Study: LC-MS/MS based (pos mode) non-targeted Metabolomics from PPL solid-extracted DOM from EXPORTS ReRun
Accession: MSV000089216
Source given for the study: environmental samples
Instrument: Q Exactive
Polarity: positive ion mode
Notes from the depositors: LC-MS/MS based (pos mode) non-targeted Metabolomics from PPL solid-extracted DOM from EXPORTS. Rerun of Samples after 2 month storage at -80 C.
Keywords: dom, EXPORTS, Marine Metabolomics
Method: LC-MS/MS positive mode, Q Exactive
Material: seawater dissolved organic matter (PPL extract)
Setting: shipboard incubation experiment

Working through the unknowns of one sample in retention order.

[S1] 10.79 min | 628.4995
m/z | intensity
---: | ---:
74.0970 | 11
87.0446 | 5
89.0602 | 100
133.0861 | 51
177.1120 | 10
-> Tentatively CCCCCCCCCCCCCCOCCOCCOCCOCCOCCOCCOCCOCCOCCO or a related isomer (C32H66O10, [M+NH4]+). Likely class: Organooxygen compounds. (p = 0.65).
Ranked candidates for C32H66O10 [M+NH4]+: CCCCCCCCCCCCCCOCCOCCOCCOCCOCCOCCOCCOCCOCCO 65% | not listed 35%
Peak assignments: 177.1120 = C8H17O4+ | 133.0861 = C6H13O3+ | 89.0602 = C4H9O2+ | 87.0446 = C4H7O2+

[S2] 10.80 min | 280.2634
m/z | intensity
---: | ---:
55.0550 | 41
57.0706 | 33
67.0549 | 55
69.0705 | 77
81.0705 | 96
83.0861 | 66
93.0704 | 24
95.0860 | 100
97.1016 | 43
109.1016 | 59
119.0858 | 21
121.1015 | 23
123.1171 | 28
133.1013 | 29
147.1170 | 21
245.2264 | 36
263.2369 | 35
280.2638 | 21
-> A weak lead: FA 18:2 amide, C18H33NO, [M+H]+. (p = 0.66).
Peak assignments: 280.2638 = C18H34NO+ (precursor) | 263.2369 = C18H31O+ | 245.2264 = C18H29+ | 147.1170 = C11H15+ | 133.1013 = C10H13+ | 123.1171 = C9H15+ | 121.1015 = C9H13+ | 119.0858 = C9H11+ | 109.1016 = C8H13+ | 97.1016 = C7H13+ | 95.0860 = C7H11+ | 93.0704 = C7H9+ | 83.0861 = C6H11+ | 81.0705 = C6H9+ | 69.0705 = C5H9+ | 67.0549 = C5H7+ | 57.0706 = C4H9+ | 55.0550 = C4H7+

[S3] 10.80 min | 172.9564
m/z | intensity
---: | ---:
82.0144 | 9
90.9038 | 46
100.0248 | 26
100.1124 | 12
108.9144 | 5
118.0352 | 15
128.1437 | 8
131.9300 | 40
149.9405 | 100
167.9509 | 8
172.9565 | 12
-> Reads as inorganic or metal-containing ion. (p = 0.80)

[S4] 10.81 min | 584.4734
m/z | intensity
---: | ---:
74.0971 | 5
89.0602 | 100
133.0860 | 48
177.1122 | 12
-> Tentatively CCCCCCCCCCCCCCOCCOCCOCCOCCOCCOCCOCCOCCO or a related isomer (C30H62O9, [M+NH4]+). Likely class: Organooxygen compounds. (p = 0.60).
Ranked candidates for C30H62O9 [M+NH4]+: CCCCCCCCCCCCCCOCCOCCOCCOCCOCCOCCOCCOCCO 60% | not listed 40%
Peak assignments: 177.1122 = C8H17O4+ | 133.0860 = C6H13O3+ | 89.0602 = C4H9O2+

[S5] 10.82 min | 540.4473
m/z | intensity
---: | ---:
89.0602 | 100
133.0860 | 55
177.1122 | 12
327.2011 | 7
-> Tentatively CCCCCCCCCCCCCCOCCOCCOCCOCCOCCOCCOCCO or a related isomer (C28H58O8, [M+NH4]+). Likely class: Organooxygen compounds. (p = 0.60).
Ranked candidates for C28H58O8 [M+NH4]+: CCCCCCCCCCCCCCOCCOCCOCCOCCOCCOCCOCCO 60% | not listed 40%
Peak assignments: 327.2011 = C14H31O8+

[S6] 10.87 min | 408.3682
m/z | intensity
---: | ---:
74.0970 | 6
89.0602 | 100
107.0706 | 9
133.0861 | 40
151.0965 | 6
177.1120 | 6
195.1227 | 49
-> Tentatively 2-[2-[2-(2-tetradecoxyethoxy)ethoxy]ethoxy]ethanol, CCCCCCCCCCCCCCOCCOCCOCCOCCO or a related isomer (C22H46O5, [M+NH4]+). Likely class: Organooxygen compounds. (p = 0.65).
Ranked candidates for C22H46O5 [M+NH4]+: 2-[2-[2-(2-tetradecoxyethoxy)ethoxy]ethoxy]ethanol, CCCCCCCCCCCCCCOCCOCCOCCOCCO 65% | not listed 35%
Peak assignments: 195.1227 = C8H19O5+ | 151.0965 = C6H15O4+ | 107.0706 = C4H11O3+

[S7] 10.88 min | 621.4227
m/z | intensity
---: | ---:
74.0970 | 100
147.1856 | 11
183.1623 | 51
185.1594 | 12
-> Small ions: 74.0970 C4H12N+. Tentative formulas, best first: C33H57N4O7+ (70% of fragment height).

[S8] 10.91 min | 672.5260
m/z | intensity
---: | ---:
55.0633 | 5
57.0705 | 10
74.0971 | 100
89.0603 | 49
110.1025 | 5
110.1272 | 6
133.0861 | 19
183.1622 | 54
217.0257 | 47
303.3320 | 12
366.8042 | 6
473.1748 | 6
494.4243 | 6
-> Best ion formula, uncertain: C34H74NO11+. (p = 0.76).
Peak assignments: 133.0861 = C6H13O3+ | 89.0603 = C4H9O2+ | 57.0705 = C4H9+

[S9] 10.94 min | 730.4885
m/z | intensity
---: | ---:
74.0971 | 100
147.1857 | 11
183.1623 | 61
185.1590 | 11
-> Small ions: 74.0971 C4H12N+. Tentative formulas, best first: C42H68NO9+ (71% of fragment height). Top candidate: [M+H]+ of C42H67NO9.

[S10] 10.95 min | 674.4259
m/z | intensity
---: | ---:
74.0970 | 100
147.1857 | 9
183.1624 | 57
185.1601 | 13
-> Small ions: 74.0970 C4H12N+. Tentative formulas, best first: C38H60NO9+ (65% of fragment height).

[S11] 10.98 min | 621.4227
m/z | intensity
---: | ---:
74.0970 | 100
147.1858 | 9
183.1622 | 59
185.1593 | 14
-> Small ions: 74.0970 C4H12N+. Tentative formulas, best first: C33H57N4O7+ (70% of fragment height).

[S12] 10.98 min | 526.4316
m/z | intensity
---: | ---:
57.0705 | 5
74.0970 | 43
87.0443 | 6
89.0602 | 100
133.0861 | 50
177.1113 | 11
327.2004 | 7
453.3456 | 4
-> Best ion formula, uncertain: C27H60NO8+. Likely class: Organooxygen compounds. (p = 0.62).
Peak assignments: 87.0443 = C4H7O2+ | 57.0705 = C4H9+

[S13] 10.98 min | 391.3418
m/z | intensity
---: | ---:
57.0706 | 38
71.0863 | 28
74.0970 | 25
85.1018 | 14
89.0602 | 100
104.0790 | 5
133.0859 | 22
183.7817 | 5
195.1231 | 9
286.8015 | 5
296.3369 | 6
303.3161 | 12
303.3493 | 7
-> Tentatively 2-[2-[2-(2-tetradecoxyethoxy)ethoxy]ethoxy]ethanol, CCCCCCCCCCCCCCOCCOCCOCCOCCO or a related isomer (C22H46O5, [M+H]+). Likely class: Organooxygen compounds. (p = 0.63).
Ranked candidates for C22H46O5 [M+H]+: 2-[2-[2-(2-tetradecoxyethoxy)ethoxy]ethoxy]ethanol, CCCCCCCCCCCCCCOCCOCCOCCOCCO 63% | not listed 37%
Peak assignments: 195.1231 = C8H19O5+ | 85.1018 = C6H13+ | 71.0863 = C5H11+ | 57.0706 = C4H9+

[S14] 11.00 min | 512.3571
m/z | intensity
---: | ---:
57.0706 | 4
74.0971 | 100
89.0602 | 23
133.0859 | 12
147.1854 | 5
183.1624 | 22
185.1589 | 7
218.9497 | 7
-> Small ions: 133.0859 C6H13O3+, 89.0602 C4H9O2+, 74.0971 C4H12N+. Often a marker: 89.0602 (polyethylene glycol unit); isomers are possible. Tentative formulas, best first: C28H50NO7+ (66% of fragment height).

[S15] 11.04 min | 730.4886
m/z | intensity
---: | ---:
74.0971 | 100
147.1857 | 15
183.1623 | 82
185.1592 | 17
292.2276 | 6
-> Tentative formulas, best first: C42H68NO9+ (65% of fragment height). Top candidate: [M+H]+ of C42H67NO9. Assuming C42H68NO9+: peaks explained: 292.2276 C18H30NO2+, 74.0971 C4H12N+.

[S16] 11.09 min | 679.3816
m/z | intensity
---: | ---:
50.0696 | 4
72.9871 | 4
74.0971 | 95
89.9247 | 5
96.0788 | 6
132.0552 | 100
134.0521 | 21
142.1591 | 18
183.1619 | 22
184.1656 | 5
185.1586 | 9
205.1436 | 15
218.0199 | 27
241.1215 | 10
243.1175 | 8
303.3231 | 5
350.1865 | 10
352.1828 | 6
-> Small ions: 142.1591 C9H20N+, 74.0971 C4H12N+.

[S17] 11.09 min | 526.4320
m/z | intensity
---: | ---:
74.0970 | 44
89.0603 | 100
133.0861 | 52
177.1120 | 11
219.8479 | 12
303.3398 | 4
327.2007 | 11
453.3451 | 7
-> Best ion formula, uncertain: C27H60NO8+. Likely class: Organooxygen compounds. (p = 0.62)

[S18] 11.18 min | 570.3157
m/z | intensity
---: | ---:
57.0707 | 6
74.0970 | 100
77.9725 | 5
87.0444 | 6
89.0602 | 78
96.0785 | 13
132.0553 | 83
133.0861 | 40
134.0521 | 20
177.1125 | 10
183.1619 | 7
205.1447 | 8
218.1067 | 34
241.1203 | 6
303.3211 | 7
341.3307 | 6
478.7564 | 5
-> Small ions: 133.0861 C6H13O3+, 89.0602 C4H9O2+, 87.0444 C4H7O2+, 74.0970 C4H12N+. Often a marker: 133.0861 (polyethylene glycol unit), 89.0602 (polyethylene glycol unit); isomers are possible. Tentative formulas, best first: C27H50NNaO8P+ (81% of fragment height).

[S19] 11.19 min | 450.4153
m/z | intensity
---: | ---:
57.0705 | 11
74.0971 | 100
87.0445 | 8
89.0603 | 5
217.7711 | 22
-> Small ions: 87.0445 C4H7O2+, 74.0971 C4H12N+, 57.0705 C4H9+.

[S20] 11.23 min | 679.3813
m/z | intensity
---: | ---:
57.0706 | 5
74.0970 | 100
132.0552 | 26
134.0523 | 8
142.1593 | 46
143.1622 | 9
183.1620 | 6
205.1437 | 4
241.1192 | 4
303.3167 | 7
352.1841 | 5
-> Small ions: 142.1593 C9H20N+, 74.0970 C4H12N+.

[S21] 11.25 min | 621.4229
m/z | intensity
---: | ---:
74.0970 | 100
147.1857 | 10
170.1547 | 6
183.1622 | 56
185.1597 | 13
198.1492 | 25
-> Small ions: 170.1547 C10H20NO+, 74.0970 C4H12N+.

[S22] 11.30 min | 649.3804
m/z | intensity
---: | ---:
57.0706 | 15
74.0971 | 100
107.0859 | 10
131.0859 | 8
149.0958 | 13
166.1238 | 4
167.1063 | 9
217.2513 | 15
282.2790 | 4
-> Small ions: 131.0859 C10H11+, 107.0859 C8H11+, 74.0971 C4H12N+, 57.0706 C4H9+.

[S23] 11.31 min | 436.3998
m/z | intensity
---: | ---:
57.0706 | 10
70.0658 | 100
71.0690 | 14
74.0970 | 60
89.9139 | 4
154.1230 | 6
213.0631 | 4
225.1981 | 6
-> Composition C24H54NO5+; not identified further. Likely class: Organooxygen compounds. This scan alone may not settle the call. (p = 0.97).
Peak assignments: 154.1230 = C9H16NO+ | 57.0706 = C4H9+

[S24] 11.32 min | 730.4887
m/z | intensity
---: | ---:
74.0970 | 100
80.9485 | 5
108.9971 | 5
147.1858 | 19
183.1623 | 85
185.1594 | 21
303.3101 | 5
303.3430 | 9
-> Small ions: 74.0970 C4H12N+. Tentative formulas, best first: C42H68NO9+ (53% of fragment height).

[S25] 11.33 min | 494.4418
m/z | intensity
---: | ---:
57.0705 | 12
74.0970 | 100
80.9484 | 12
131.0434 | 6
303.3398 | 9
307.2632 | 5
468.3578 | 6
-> Small ions: 74.0970 C4H12N+, 57.0705 C4H9+.
